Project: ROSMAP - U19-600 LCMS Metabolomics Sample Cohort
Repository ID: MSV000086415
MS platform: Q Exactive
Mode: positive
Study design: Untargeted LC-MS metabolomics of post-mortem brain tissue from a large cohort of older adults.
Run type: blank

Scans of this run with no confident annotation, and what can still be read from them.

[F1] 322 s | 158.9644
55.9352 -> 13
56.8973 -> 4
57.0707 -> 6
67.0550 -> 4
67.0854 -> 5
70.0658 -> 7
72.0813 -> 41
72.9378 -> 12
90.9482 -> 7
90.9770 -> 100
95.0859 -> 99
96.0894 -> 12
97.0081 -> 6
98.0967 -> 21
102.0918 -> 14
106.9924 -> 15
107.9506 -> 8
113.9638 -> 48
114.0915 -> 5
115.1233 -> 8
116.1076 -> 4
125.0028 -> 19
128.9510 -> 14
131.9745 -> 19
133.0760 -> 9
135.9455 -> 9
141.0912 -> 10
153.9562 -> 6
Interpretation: Likely inorganic or metal-containing ion. A better scan would help confirm this.

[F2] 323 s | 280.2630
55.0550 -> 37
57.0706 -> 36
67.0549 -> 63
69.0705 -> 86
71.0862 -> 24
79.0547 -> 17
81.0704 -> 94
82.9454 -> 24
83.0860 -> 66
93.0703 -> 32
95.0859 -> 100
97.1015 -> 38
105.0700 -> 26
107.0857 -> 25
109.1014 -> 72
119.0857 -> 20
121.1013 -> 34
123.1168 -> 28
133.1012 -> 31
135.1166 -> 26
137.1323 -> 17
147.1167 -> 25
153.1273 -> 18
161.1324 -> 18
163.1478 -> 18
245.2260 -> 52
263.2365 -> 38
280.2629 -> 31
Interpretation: Mass differences fit NH3 to 263.2365, H2O + NH3 to 245.2260. Tentatively the lipid FA 18:2 amide (C18H33NO, [M+H]+).

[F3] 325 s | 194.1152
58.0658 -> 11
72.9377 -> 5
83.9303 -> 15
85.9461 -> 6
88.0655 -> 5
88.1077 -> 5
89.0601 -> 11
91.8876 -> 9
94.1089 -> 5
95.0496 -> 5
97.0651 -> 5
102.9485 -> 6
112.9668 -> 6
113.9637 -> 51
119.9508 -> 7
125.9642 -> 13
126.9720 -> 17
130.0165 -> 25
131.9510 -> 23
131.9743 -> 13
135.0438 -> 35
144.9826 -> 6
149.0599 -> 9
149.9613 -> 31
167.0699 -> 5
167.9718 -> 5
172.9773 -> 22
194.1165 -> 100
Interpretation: Likely inorganic or metal-containing ion. A better scan would help confirm this.

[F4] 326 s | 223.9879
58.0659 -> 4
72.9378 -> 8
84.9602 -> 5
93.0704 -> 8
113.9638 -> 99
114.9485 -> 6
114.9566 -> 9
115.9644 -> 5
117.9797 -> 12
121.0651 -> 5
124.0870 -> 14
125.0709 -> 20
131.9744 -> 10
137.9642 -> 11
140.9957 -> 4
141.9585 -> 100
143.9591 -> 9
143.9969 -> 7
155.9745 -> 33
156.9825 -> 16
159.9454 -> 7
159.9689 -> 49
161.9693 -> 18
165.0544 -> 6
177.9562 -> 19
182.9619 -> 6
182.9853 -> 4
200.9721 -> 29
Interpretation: Likely inorganic or metal-containing ion.

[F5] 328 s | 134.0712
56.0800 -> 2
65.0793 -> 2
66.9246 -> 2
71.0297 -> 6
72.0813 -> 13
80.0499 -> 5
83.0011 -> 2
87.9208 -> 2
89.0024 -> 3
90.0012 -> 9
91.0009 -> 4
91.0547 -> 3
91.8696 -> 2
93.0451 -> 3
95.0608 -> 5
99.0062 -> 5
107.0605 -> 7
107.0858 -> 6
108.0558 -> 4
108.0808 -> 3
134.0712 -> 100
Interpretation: Mass differences fit HCN to 107.0605. Best ion formula, uncertain: C7H8N3+.

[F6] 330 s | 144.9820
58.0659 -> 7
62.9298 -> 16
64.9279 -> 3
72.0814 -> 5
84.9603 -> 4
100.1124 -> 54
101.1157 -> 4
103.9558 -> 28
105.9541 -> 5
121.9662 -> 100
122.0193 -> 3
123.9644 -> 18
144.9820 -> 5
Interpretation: Likely inorganic or metal-containing ion.

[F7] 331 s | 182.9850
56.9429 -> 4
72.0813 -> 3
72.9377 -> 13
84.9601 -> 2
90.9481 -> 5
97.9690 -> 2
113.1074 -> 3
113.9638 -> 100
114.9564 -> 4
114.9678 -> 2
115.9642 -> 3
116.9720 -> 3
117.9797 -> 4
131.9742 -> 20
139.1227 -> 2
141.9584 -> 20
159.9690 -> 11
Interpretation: Likely inorganic or metal-containing ion.

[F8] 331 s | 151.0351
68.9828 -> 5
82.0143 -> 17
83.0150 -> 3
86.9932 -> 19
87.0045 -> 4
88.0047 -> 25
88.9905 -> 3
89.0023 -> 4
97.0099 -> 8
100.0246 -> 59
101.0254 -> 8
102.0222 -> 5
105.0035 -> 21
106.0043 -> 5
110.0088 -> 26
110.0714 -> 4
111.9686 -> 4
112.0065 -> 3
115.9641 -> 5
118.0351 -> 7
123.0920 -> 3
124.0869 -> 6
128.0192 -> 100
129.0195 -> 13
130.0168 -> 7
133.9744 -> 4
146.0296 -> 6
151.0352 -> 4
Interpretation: Reads as magnesium adduct ion (MgC5H7N2O2+).
